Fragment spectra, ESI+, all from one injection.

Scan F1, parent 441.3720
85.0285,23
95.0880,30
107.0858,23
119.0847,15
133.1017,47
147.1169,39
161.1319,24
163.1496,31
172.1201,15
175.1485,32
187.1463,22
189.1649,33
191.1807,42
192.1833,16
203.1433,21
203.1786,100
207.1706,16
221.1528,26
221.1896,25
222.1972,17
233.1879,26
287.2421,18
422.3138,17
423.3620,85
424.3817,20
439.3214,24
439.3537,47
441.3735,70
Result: Ion formula C30H49O2+; adduct and structure open. It comes off at 6.2 min.

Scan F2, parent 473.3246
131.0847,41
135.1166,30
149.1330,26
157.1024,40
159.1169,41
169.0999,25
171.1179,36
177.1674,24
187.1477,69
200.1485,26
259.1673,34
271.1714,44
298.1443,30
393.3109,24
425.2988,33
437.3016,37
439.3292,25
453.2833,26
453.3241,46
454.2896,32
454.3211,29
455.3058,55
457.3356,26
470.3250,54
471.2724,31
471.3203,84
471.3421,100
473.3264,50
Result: Ion formula probably C29H45O5+. It comes off at 6.2 min.

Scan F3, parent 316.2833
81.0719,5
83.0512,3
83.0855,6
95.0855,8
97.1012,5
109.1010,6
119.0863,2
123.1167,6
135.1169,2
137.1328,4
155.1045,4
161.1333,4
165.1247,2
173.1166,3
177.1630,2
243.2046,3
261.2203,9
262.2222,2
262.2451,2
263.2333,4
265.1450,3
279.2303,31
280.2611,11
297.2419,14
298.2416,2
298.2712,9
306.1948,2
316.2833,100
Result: Ion C18H38NO3+, likely [M+H]+ of C18H37NO3; structure open. It comes off at 6.2 min.

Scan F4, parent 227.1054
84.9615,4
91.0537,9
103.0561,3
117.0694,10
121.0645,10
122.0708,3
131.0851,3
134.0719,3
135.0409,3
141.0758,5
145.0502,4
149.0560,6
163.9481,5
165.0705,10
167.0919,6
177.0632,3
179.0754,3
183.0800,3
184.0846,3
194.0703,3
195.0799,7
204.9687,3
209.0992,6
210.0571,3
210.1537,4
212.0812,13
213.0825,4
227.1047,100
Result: Ion C15H15O2+, likely [M+H]+ of C15H14O2; structure open. It comes off at 6.2 min.

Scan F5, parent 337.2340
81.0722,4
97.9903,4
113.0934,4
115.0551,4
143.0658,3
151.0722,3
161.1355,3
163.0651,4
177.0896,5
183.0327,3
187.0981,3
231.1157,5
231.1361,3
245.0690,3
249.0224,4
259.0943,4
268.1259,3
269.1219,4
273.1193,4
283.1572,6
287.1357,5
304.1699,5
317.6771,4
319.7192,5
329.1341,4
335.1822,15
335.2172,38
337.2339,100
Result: Ion formula probably C18H34NaO4+. It comes off at 6.3 min.

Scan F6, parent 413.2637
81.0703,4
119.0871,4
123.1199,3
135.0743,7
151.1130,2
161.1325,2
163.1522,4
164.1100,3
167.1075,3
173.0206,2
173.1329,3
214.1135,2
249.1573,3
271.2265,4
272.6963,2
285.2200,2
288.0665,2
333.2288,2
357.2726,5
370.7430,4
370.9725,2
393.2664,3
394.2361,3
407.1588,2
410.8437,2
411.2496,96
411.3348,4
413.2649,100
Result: Ion formula probably C24H38NaO4+. A better scan would help confirm this. It comes off at 6.3 min.

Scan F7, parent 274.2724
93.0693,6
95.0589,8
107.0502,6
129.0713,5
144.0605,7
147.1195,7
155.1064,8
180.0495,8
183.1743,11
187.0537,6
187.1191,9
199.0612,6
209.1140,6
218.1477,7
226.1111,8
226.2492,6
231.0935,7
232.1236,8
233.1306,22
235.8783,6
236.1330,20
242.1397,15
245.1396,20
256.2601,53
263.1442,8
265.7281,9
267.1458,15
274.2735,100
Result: Ion formula probably C16H36NO2+. A better scan would help confirm this. It comes off at 6.3 min.

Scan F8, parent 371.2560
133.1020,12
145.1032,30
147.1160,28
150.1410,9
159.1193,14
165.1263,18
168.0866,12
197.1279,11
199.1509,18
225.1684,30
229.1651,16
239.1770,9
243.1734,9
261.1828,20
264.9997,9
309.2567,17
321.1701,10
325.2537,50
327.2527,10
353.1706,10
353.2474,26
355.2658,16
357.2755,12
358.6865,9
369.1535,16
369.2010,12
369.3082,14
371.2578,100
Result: Neutral losses: H2O to 353.2474. Low-mass fragments fit 147.1160 C11H15+. Formula: undetermined. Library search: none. It comes off at 6.3 min.

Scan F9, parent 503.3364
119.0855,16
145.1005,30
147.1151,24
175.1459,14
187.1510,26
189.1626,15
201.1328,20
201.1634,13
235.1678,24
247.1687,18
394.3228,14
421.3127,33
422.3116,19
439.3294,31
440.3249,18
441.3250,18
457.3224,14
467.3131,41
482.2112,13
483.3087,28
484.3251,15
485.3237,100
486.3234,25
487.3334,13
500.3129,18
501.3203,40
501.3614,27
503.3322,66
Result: Ion formula probably C30H47O6+. It comes off at 6.3 min.

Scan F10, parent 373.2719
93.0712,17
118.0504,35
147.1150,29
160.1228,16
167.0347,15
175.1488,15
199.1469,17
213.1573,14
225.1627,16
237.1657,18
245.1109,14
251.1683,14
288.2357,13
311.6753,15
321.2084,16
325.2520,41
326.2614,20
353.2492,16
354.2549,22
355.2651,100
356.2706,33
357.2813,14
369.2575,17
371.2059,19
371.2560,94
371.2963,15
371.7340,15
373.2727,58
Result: Ion formula probably C24H37O3+. It comes off at 6.4 min.

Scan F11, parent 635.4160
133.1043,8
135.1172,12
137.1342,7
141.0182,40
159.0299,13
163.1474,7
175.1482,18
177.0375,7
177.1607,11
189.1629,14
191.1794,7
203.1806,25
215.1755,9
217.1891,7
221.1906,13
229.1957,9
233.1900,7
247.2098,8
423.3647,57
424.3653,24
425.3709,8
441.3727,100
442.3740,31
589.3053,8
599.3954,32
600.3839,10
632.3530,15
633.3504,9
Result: Ion formula probably C36H59O9+. A better scan would help confirm this. It comes off at 6.4 min.
Peaks:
599.3954 = C36H55O7+ (2 H2O lost)
441.3727 = C30H49O2+ (C6H10O7 lost)
233.1900 = C16H25O+
229.1957 = C17H25+
221.1906 = C15H25O+
191.1794 = C14H23+
189.1629 = C14H21+
175.1482 = C13H19+
163.1474 = C12H19+
141.0182 = C6H5O4+
135.1172 = C10H15+

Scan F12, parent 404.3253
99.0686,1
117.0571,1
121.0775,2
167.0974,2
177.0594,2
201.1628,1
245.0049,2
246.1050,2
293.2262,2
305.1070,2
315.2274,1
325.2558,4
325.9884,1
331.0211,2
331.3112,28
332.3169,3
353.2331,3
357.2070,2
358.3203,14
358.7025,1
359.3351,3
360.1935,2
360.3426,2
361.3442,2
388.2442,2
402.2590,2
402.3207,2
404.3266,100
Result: Ion formula probably C24H42N3O2+. A better scan would help confirm this. It comes off at 6.4 min.
Peaks:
404.3266 = precursor
358.3203 = C23H40N3+ (CH2O2 lost)
331.3112 = C22H39N2+ (C2H3NO2 lost)
293.2262 = C22H29+ (C2H13N3O2 lost)
201.1628 = C15H21+

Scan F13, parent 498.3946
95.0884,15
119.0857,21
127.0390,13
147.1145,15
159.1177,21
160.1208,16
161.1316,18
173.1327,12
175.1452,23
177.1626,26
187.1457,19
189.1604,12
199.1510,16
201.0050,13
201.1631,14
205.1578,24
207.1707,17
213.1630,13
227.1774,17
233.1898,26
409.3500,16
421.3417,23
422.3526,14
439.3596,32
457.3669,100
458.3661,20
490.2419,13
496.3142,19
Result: Low-mass fragments fit 173.1327 C13H17+, 161.1316 C12H17+, 127.0390 C6H7O3+, 119.0857 C9H11+. Formula: undetermined. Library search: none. It comes off at 6.4 min.

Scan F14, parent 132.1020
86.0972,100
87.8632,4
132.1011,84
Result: Ion C6H14NO2+, likely [M+H]+ of C6H13NO2; structure open. A better scan would help confirm this. It comes off at 6.4 min.
Ranked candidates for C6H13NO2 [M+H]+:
Leucine, CC(C)CC(N)C(=O)O, p=0.45
Isoleucine, CCC(C)C(N)C(=O)O, p=0.07
other, p=0.48
Peaks:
132.1011 = precursor
86.0972 = C5H12N+ (CH2O2 lost)

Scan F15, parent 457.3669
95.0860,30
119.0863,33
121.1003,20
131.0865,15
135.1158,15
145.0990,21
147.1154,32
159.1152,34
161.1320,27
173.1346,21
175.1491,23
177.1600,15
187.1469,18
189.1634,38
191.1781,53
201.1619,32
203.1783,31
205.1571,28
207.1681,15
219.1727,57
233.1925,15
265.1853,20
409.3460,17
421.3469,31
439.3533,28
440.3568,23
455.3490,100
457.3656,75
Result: Ion C30H49O3+, likely [M+H]+ of C30H48O3; structure open. It comes off at 6.4 min.

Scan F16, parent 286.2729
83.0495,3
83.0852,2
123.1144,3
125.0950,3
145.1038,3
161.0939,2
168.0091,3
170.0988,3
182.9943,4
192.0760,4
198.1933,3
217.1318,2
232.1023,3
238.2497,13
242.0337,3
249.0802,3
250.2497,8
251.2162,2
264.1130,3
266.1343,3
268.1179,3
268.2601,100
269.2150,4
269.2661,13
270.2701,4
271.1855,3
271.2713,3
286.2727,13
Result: Ion formula C17H36NO2+; adduct and structure open. A better scan would help confirm this. It comes off at 6.4 min.

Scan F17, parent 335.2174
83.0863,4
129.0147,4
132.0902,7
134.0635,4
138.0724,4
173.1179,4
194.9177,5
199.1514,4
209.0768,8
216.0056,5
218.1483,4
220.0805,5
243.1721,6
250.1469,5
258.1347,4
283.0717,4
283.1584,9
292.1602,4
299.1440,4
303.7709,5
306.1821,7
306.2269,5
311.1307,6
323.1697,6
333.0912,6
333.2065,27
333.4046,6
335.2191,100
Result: Ion formula probably C18H32NaO4+. A better scan would help confirm this. It comes off at 6.5 min.

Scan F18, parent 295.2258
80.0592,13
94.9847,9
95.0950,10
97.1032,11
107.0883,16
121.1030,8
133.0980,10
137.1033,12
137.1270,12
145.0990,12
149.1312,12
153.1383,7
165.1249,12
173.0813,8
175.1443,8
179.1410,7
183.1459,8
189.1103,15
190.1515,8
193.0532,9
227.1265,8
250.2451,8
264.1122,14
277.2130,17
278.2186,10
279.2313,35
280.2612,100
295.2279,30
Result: Ion formula probably C18H31O3+. Much of the strong signal is not assigned to this ion. It comes off at 6.5 min.

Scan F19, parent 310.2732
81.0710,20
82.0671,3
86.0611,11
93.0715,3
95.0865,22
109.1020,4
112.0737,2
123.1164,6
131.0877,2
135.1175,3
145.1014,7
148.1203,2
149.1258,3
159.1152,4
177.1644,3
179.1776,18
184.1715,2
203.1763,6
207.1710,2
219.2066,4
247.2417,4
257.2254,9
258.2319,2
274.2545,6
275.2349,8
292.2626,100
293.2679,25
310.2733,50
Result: Ion formula C19H36NO2+; adduct and structure open. A better scan would help confirm this. It comes off at 6.5 min.
Peaks:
310.2733 = precursor
292.2626 = C19H34NO+ (H2O lost)
275.2349 = C19H31O+ (H2O + NH3 lost)
257.2254 = C19H29+ (2 H2O + NH3 lost)
145.1014 = C11H13+ (C8H23NO2 lost)
123.1164 = C9H15+ (C10H21NO2 lost)

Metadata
Organism: Mus musculus
MS platform: maXis
Preparation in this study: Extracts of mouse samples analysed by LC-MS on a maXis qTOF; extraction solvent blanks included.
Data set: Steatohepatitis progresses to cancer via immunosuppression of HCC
